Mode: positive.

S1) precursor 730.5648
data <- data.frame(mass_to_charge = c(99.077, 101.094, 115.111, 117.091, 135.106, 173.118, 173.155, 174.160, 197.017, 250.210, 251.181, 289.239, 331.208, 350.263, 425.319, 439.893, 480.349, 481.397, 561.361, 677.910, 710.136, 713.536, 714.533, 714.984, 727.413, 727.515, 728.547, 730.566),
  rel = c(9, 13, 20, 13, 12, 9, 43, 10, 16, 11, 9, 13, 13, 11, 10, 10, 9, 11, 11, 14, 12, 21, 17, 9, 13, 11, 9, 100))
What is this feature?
Best ion formula, uncertain: C37H80NO12+. This scan alone may not settle the call. Observed at 425 s.

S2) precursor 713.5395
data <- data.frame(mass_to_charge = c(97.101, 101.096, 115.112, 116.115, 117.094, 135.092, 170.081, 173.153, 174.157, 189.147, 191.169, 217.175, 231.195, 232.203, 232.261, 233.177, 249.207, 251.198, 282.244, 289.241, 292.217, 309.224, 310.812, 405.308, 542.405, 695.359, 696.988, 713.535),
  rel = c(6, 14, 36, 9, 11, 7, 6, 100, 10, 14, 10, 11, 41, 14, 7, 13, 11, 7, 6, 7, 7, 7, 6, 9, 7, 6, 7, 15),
  ion = c("C7H13+", "C6H13O+", "C7H15O+", NA, NA, NA, NA, "C10H21O2+", NA, "C10H21O3+", NA, NA, "C13H27O3+", NA, NA, "C12H25O4+", "C13H29O4+", NA, NA, "C16H33O4+", NA, NA, NA, NA, NA, NA, NA, "C37H77O12+ (precursor)"))
Identity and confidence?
C37H77O12+; most likely C37H76O12 as [M+H]+. No structure assigned. Likely class: Organooxygen compounds. Observed at 426 s.
Structure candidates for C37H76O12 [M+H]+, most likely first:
CCCCOCC(C)OCC(C)OCC(C)OCC(C)OCC(C)OCC(C)OCC(C)OCC(C)OCC(C)OCC(C)OCC(C)O, p=0.21
CCCCOC(C)COC(C)COC(C)COC(C)COC(C)COC(C)COC(C)COC(C)COC(C)COC(C)COC(C)CO, p=0.15
CCCCOCCCOCCCOCCCOCCCOCCCOCCCOCCCOCCCOCCCOCCCOCCCO, p=0.03
not listed, p=0.61

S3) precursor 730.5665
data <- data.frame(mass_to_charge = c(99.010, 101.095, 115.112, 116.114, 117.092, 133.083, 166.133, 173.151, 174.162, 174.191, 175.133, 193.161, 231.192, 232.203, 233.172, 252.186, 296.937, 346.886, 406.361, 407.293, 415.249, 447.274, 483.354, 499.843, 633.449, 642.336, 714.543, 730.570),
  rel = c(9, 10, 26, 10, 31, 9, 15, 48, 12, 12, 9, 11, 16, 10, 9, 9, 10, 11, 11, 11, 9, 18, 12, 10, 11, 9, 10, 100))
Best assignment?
Best ion formula, uncertain: C37H80NO12+. This scan alone may not settle the call. Observed at 427 s.

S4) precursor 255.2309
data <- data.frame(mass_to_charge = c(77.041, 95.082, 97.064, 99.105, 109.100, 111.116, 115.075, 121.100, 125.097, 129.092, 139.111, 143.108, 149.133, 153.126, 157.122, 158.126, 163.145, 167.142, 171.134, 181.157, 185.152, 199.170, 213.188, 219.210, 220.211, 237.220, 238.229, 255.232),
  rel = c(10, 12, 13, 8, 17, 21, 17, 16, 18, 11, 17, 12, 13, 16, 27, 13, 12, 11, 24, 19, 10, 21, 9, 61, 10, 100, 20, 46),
  ion = c(NA, NA, "C6H9O+", NA, "C8H13+", "C8H15+", "C6H11O2+", "C9H13+", "C8H13O+", "C7H13O2+", "C9H15O+", "C8H15O2+", NA, "C10H17O+", "C9H17O2+ (C7H14 lost)", NA, NA, "C11H19O+ (C5H12O lost)", NA, "C12H21O+ (C4H10O lost)", "C11H21O2+ (C5H10 lost)", "C12H23O2+ (C4H8 lost)", NA, "C16H27+ (2 H2O lost)", NA, "C16H29O+ (H2O lost)", NA, "C16H31O2+ (precursor)"))
Which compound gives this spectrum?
The ion is C16H31O2+. Observed at 431 s.

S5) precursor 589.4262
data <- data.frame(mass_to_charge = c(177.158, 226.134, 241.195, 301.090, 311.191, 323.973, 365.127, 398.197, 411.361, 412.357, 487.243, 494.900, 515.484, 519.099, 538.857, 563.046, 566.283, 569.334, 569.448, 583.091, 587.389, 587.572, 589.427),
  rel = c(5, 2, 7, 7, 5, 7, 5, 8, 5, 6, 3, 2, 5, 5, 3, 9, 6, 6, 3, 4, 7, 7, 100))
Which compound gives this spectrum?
Best ion formula, uncertain: C30H62NaO9+. This ion alone may not settle the call. Observed at 435 s.

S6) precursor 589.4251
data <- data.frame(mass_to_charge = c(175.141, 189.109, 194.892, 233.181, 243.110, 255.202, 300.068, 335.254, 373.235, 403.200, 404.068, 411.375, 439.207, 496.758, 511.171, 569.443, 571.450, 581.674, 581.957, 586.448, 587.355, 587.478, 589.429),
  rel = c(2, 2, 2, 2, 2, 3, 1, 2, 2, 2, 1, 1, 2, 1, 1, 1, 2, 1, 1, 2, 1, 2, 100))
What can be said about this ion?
Best ion formula, uncertain: C30H62NaO9+. This ion alone may not settle the call. Observed at 436 s.

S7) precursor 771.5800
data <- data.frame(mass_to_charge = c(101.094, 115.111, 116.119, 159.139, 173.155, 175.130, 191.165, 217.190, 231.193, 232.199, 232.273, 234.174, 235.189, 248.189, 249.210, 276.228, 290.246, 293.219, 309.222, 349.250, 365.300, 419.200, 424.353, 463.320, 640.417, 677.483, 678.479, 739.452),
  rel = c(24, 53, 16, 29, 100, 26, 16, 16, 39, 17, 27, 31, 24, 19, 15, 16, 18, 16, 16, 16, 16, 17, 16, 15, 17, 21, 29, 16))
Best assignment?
The ion is C40H83O13+. This scan alone may not settle the call. Much of the strong signal is not assigned to this ion. Observed at 443 s.

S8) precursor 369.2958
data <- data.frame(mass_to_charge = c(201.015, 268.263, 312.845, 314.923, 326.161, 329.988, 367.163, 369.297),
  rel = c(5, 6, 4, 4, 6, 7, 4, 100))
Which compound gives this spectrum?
Best ion formula, uncertain: C20H42NaO4+. This ion alone may not settle the call. Observed at 444 s.

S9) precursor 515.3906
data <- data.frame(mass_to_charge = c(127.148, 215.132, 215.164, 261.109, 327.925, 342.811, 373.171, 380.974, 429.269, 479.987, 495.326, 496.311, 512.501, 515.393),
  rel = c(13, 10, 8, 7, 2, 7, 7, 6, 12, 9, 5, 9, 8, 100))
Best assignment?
Best ion formula, uncertain: C27H56NaO7+. This ion alone may not settle the call. Observed at 462 s.

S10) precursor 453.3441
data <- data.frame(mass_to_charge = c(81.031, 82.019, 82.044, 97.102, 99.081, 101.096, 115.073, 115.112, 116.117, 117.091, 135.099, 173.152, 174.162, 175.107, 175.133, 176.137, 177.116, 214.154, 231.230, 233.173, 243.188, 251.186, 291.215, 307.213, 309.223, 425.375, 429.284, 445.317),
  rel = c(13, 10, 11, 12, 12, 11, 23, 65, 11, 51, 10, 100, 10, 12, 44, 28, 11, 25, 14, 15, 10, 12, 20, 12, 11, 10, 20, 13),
  ion = c(NA, NA, NA, "C7H13+", "C6H11O+", "C6H13O+", NA, "C7H15O+", NA, "C6H13O2+", NA, "C10H21O2+", NA, NA, "C9H19O3+", NA, NA, NA, "C14H31O2+", "C12H25O4+", NA, "C12H27O5+", "C15H31O5+", "C15H31O6+", NA, NA, NA, NA))
Identity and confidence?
Best ion formula, uncertain: C23H49O8+. Observed at 465 s.
Structure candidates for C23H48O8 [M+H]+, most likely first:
CCOC(C)COC(C)COC(C)COC(C)COC(C)COC(C)COC(C)CO, p=0.07
CCOCC(C)OCC(C)OCC(C)OCC(C)OCC(C)OCC(C)OCC(C)O, p=0.07
not listed, p=0.86

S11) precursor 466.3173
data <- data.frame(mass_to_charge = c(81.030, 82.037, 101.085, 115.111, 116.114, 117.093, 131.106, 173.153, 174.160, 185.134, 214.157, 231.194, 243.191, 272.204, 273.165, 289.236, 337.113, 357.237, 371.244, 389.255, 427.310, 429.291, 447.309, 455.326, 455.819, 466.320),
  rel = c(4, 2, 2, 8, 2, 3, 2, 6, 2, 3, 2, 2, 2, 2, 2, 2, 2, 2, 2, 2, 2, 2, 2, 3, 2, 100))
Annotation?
Fragments with one fitting formula: 174.160 C8H20N3O+, 117.093 C6H13O2+. Observed at 466 s.

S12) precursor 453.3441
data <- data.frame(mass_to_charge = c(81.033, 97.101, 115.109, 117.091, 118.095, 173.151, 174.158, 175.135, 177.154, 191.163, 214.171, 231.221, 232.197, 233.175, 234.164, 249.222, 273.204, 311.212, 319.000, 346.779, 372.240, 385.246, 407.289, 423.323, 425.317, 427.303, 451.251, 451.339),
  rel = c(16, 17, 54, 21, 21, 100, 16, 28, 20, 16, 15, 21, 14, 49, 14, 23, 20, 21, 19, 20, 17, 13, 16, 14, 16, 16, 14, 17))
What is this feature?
Precursor loses C2H4 to 425.317. Fragments with one fitting formula: 174.158 C8H20N3O+, 97.101 C7H13+. Observed at 469 s.

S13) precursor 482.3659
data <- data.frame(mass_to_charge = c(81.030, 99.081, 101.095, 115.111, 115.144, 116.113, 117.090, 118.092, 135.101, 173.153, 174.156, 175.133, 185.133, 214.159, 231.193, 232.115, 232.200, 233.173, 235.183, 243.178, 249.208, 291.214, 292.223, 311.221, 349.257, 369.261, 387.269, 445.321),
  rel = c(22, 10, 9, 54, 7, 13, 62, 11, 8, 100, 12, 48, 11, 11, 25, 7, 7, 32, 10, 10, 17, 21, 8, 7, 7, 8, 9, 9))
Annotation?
Fragments with one fitting formula: 135.101 C6H15O3+. Observed at 479 s.

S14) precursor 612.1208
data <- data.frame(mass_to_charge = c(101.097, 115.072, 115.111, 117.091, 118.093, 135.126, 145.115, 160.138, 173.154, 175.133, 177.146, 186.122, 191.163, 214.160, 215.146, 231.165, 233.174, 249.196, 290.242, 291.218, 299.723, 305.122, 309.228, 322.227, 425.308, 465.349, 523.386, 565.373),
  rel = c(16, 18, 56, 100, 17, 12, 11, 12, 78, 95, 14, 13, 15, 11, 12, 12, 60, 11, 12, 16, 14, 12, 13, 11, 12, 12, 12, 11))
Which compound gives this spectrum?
Not annotated. Observed at 482 s.

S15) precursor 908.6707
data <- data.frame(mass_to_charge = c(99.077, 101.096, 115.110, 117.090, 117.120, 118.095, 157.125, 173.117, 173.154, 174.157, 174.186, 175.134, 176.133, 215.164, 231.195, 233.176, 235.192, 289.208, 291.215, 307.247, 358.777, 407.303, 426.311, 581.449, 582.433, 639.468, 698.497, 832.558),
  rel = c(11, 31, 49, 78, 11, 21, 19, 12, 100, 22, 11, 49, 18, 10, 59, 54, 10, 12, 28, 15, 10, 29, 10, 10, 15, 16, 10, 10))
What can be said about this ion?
Fragments with one fitting formula: 174.186 C10H24NO+. Observed at 483 s.

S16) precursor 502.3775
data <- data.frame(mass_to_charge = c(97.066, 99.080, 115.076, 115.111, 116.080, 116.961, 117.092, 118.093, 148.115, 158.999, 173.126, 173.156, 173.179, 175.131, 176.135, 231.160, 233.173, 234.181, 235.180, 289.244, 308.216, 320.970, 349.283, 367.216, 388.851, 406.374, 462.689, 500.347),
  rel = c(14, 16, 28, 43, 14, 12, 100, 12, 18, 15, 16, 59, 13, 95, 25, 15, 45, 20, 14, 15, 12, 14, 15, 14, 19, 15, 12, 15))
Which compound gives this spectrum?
Fragments with one fitting formula: 173.156 C10H21O2+, 116.080 C4H10N3O+. Observed at 490 s.

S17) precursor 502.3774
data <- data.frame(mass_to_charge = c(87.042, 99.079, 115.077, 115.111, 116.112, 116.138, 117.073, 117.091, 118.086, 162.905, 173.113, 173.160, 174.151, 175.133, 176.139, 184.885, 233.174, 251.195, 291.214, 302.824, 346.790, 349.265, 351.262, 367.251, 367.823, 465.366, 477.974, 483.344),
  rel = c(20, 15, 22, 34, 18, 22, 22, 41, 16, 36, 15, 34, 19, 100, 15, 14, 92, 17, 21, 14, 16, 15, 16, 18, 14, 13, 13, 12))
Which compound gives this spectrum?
Fragments with one fitting formula: 174.151 C9H20NO2+, 118.086 C5H12NO2+, 115.077 C6H11O2+. Observed at 492 s.

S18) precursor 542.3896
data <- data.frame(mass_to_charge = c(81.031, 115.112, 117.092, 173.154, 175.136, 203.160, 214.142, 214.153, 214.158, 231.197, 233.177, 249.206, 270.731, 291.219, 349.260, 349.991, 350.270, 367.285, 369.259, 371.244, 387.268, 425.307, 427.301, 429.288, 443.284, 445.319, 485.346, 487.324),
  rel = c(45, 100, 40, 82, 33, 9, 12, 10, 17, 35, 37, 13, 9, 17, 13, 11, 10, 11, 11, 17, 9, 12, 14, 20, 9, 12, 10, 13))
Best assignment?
Unassigned. Observed at 498 s.

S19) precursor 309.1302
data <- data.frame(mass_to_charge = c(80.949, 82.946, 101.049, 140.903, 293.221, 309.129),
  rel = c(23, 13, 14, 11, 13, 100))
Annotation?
Best ion formula, uncertain: C14H22NaO6+. This ion alone may not settle the call. Observed at 555 s.

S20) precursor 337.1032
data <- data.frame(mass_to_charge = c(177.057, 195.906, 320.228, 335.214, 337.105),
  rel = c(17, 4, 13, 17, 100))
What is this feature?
Best ion formula, uncertain: C18H18NaO5+. This ion alone may not settle the call. Observed at 557 s.

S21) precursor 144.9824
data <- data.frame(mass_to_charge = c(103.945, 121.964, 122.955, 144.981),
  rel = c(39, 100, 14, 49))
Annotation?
Best ion formula, uncertain: C5H2N2NaS+. This scan alone may not settle the call. Much of the strong signal is not assigned to this ion. Observed at 586 s.

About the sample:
Organism or sample type: Homo sapiens
Acquired on: maXis
Study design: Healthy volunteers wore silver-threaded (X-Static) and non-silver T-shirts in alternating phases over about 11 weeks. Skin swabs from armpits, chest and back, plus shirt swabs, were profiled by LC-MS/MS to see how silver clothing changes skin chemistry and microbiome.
Material: skin swab, upper back
Time: Week 5
Clinical group: healthy
Method: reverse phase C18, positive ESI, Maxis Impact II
Study: Lululemon clothes study
